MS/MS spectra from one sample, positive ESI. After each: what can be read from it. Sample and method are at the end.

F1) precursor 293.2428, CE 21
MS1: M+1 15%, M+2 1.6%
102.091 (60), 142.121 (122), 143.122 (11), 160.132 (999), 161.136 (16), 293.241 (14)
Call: [M+H]+ of C14H32N2O4; best candidate, uncertain: Edetol, CC(O)CN(CCN(CC(C)O)CC(C)O)CC(C)O. Class: Organonitrogen compounds. Estimated probability 0.53. Eluted at 203 s.
Peak assignments: m/z 102.091 C5H12NO+ loss of C9H21NO3; m/z 142.121 C8H16NO+ loss of C6H17NO3; m/z 160.132 C8H18NO2+ loss of C6H15NO2; m/z 293.241 C14H33N2O4+ precursor
Chance of each structure for C14H32N2O4 [M+H]+: Edetol, CC(O)CN(CCN(CC(C)O)CC(C)O)CC(C)O, p=0.53; other, p=0.47

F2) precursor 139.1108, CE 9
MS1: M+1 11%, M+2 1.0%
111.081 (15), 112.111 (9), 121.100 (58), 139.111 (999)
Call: C9H15O+; most likely C9H14O as [M+H]+. No structure assigned. Estimated probability 0.83. Eluted at 197 s.
Peak assignments: m/z 111.081 C7H11O+ loss of C2H4; m/z 121.100 C9H13+ loss of H2O; m/z 139.111 C9H15O+ precursor
Chance of each structure for C9H14O [M+H]+: CC(=O)C1CC=C(C)CC1, p=0.33; other, p=0.67

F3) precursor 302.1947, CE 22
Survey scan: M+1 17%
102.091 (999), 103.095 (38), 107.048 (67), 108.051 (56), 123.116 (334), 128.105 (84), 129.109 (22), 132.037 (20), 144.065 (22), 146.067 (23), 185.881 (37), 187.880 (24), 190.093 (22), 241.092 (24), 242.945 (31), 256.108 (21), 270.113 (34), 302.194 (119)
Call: [M+H]+ of C15H27NO5; best candidate, uncertain: CC1(C)CC(OC(=O)CCC(=O)O)CC(C)(C)N1CCO. This scan alone may not settle the call. Estimated probability 0.60. Eluted at 206 s.
Peak assignments: m/z 102.091 C5H12NO+; m/z 107.048 C7H7O+ loss of C8H21NO4; m/z 123.116 C9H15+ loss of C6H13NO5; m/z 128.105 C7H14NO+ loss of C8H14O4; m/z 302.194 C15H28NO5+ precursor
Chance of each structure for C15H27NO5 [M+H]+: CC1(C)CC(OC(=O)CCC(=O)O)CC(C)(C)N1CCO, p=0.60; CC1(C)CC(O)CC(C)(C)N1CCOC(=O)CCC(=O)O, p=0.04; CCON1C(C)(C)CC(OC(=O)CCC(=O)O)CC1(C)C, p=0.03; CC(O)N1C(C)(C)CC(OC(=O)CCC(=O)O)CC1(C)C, p=0.03; other, p=0.30

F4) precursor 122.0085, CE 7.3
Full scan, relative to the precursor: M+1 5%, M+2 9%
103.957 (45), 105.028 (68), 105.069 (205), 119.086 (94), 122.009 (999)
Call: Ion formula probably C3H8NS2+. Eluted at 186 s.

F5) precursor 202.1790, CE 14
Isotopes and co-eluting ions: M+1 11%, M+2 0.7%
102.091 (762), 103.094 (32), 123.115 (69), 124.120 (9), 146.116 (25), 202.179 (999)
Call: Likely 4-Hydroxy-1-(2-hydroxyethyl)-2,2,6,6-tetramethylpiperidine, CC1(C)CC(O)CC(C)(C)N1CCO (C11H23NO2, [M+H]+). Class: Piperidines. Estimated probability 0.71. Eluted at 196 s.
Peak assignments: m/z 102.091 C5H12NO+ loss of C6H12O; m/z 202.179 C11H24NO2+ precursor
Chance of each structure for C11H23NO2 [M+H]+: 4-Hydroxy-1-(2-hydroxyethyl)-2,2,6,6-tetramethylpiperidine, CC1(C)CC(O)CC(C)(C)N1CCO, p=0.71; 1-(2-hydroxyethyl)-2,2,5,6-tetramethylpiperidin-4-ol, CC1C(O)CC(C)(C)N(CCO)C1C, p=0.03; other, p=0.26

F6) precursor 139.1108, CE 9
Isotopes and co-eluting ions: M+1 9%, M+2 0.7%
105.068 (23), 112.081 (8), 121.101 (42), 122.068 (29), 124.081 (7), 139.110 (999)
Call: Ion formula C9H15O+; adduct and structure open. This scan alone may not settle the call. Eluted at 187 s.

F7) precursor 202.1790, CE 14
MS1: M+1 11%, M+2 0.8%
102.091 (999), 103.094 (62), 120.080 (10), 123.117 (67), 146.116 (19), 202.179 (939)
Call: Likely 4-Hydroxy-1-(2-hydroxyethyl)-2,2,6,6-tetramethylpiperidine, CC1(C)CC(O)CC(C)(C)N1CCO (C11H23NO2, [M+H]+). Class: Piperidines. Estimated probability 0.71. Eluted at 205 s.
Peak assignments: m/z 102.091 C5H12NO+ loss of C6H12O; m/z 123.117 C9H15+ loss of C2H9NO2; m/z 202.179 C11H24NO2+ precursor
Chance of each structure for C11H23NO2 [M+H]+: 4-Hydroxy-1-(2-hydroxyethyl)-2,2,6,6-tetramethylpiperidine, CC1(C)CC(O)CC(C)(C)N1CCO, p=0.71; 1-(2-hydroxyethyl)-2,2,5,6-tetramethylpiperidin-4-ol, CC1C(O)CC(C)(C)N(CCO)C1C, p=0.03; other, p=0.26

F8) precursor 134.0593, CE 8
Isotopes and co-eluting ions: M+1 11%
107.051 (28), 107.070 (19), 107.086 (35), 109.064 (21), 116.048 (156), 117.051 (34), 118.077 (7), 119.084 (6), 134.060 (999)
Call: C8H8NO+; most likely C8H7NO as [M+H]+. No structure assigned. This scan alone may not settle the call. Estimated probability 0.88. Eluted at 189 s.
Peak assignments: m/z 116.048 C8H6N+ loss of H2O; m/z 134.060 C8H8NO+ precursor
Chance of each structure for C8H7NO [M+H]+: 4-Hydroxyindole, Oc1cccc2[nH]ccc12, p=0.47; other, p=0.53

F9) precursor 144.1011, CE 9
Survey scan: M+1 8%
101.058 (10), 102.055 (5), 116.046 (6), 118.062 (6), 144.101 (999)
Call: Ion formula C7H14NO2+; adduct and structure open. This scan alone may not settle the call. Eluted at 193 s.

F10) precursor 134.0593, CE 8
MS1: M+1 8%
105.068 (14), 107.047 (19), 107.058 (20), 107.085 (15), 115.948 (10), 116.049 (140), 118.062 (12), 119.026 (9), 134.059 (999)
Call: [M+H]+ of C8H7NO; best candidate, uncertain: 4-Hydroxyindole, Oc1cccc2[nH]ccc12. Estimated probability 0.52. Eluted at 198 s.
Peak assignments: m/z 116.049 C8H6N+ loss of H2O; m/z 134.059 C8H8NO+ precursor
Chance of each structure for C8H7NO [M+H]+: 4-Hydroxyindole, Oc1cccc2[nH]ccc12, p=0.52; other, p=0.48

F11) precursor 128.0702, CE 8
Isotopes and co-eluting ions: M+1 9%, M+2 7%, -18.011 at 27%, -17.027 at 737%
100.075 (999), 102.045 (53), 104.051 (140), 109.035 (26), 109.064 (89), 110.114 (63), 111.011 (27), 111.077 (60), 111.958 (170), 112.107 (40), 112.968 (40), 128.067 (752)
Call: Precursor loses CO to 100.075. Ranked ion formulas (unconfirmed): C6H10NO2+ 0.11. Eluted at 195 s.

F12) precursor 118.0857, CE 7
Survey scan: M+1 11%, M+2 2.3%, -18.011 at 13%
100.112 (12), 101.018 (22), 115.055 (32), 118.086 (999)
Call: Ion formula C5H12NO2+; adduct and structure open. Eluted at 197 s.

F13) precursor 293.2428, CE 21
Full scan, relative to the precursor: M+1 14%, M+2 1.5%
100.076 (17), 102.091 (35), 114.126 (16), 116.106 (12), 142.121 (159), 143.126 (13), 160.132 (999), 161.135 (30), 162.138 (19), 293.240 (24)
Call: [M+H]+ of C14H32N2O4; best candidate, uncertain: Edetol, CC(O)CN(CCN(CC(C)O)CC(C)O)CC(C)O. Class: Organonitrogen compounds. Estimated probability 0.53. Eluted at 193 s.
Peak assignments: m/z 160.132 C8H18NO2+ loss of C6H15NO2; m/z 293.240 C14H33N2O4+ precursor
Chance of each structure for C14H32N2O4 [M+H]+: Edetol, CC(O)CN(CCN(CC(C)O)CC(C)O)CC(C)O, p=0.53; other, p=0.47

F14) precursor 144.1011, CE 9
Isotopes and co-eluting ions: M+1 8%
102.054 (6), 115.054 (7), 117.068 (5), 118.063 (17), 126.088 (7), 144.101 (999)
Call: Ion formula C7H14NO2+; adduct and structure open. This scan alone may not settle the call. Eluted at 203 s.

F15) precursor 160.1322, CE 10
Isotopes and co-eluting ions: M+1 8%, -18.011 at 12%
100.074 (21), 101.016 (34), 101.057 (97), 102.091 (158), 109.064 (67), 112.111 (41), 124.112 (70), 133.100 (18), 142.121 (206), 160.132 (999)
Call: Ion formula C8H18NO2+; adduct and structure open. This scan alone may not settle the call. Estimated probability 0.92. Eluted at 188 s.
Peak assignments: m/z 100.074 C5H10NO+ loss of C3H8O; m/z 102.091 C5H12NO+ loss of C3H6O; m/z 112.111 C7H14N+ loss of CH4O2; m/z 124.112 C8H14N+ loss of 2 H2O; m/z 142.121 C8H16NO+ loss of H2O; m/z 160.132 C8H18NO2+ precursor

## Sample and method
Sample origin: Homo sapiens
Mass spectrometer: Agilent 6550 QTOF
Material: follicular fluid
Clinical group: unexplained infertility
Method: RPLC positive mode
Run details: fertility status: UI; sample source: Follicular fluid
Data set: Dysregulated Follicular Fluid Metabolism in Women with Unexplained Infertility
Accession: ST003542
